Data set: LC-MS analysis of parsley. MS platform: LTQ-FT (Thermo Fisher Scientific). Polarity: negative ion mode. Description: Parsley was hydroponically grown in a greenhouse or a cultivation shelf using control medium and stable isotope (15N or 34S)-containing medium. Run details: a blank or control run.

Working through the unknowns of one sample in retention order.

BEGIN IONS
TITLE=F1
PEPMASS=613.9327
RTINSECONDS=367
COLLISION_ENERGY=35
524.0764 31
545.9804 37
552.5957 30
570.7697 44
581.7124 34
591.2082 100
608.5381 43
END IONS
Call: Likely inorganic or metal-containing ion. Estimated probability 0.65.

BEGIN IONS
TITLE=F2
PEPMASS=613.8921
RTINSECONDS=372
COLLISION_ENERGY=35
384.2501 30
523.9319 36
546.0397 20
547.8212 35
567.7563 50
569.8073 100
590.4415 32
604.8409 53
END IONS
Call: Likely inorganic or metal-containing ion. Estimated probability 0.65. The spectrum may be mixed.

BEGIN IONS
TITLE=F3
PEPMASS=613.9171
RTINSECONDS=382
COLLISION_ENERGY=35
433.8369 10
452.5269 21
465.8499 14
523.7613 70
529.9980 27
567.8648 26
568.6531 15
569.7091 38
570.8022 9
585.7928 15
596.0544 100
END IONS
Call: Likely inorganic or metal-containing ion. Estimated probability 0.65. The spectrum may be mixed.

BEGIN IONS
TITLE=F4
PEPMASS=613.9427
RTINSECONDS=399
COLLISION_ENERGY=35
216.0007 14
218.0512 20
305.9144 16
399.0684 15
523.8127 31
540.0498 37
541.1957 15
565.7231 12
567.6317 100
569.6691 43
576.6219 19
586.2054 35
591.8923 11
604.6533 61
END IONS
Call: Likely inorganic or metal-containing ion. Estimated probability 0.65.

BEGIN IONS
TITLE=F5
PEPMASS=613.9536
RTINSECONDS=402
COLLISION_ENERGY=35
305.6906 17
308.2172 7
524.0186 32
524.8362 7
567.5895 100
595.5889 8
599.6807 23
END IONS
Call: Likely inorganic or metal-containing ion. Estimated probability 0.65.

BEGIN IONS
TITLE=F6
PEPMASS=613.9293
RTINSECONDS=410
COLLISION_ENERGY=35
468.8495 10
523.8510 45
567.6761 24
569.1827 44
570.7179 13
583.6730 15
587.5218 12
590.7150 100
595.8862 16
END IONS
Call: Likely inorganic or metal-containing ion. Estimated probability 0.65. The spectrum may be mixed.

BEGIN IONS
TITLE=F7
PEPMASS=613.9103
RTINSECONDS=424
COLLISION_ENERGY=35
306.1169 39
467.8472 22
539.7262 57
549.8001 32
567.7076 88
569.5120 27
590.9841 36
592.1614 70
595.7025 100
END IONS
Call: Likely inorganic or metal-containing ion. Estimated probability 0.65. The spectrum may be mixed.

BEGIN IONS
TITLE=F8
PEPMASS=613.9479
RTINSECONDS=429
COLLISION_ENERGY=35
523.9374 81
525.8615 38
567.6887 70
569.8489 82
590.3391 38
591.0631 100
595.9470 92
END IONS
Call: Likely inorganic or metal-containing ion. Estimated probability 0.65. The spectrum may be mixed.

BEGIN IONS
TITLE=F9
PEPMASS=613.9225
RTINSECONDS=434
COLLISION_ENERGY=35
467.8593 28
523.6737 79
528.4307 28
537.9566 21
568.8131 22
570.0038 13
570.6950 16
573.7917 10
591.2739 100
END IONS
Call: Likely inorganic or metal-containing ion. Estimated probability 0.65. The spectrum may be mixed.

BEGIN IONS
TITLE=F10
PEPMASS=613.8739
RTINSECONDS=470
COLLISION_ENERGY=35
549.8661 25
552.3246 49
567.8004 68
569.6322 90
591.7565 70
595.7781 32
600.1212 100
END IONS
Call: Likely inorganic or metal-containing ion. Estimated probability 0.65. The spectrum may be mixed.

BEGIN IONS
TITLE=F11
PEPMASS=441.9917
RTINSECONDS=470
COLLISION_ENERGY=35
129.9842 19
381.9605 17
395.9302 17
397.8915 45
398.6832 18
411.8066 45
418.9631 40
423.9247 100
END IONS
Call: Likely inorganic or metal-containing ion. Estimated probability 0.65.

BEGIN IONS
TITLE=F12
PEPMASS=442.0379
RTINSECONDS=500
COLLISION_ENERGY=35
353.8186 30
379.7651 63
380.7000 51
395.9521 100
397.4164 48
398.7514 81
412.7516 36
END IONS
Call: Likely inorganic or metal-containing ion. Estimated probability 0.65. The spectrum may be mixed.

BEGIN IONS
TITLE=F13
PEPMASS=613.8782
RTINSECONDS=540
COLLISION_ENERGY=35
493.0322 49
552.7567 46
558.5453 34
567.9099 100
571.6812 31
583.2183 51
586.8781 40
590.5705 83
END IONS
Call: Likely inorganic or metal-containing ion. Estimated probability 0.65. The spectrum may be mixed.

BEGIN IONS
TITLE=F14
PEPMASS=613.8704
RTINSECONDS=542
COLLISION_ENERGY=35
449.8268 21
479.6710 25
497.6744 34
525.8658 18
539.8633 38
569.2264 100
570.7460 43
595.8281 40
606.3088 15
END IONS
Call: Likely inorganic or metal-containing ion. Estimated probability 0.65. The spectrum may be mixed.

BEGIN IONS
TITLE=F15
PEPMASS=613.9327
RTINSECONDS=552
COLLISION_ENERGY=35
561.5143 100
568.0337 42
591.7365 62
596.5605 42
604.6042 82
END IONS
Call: Likely inorganic or metal-containing ion. Estimated probability 0.65.
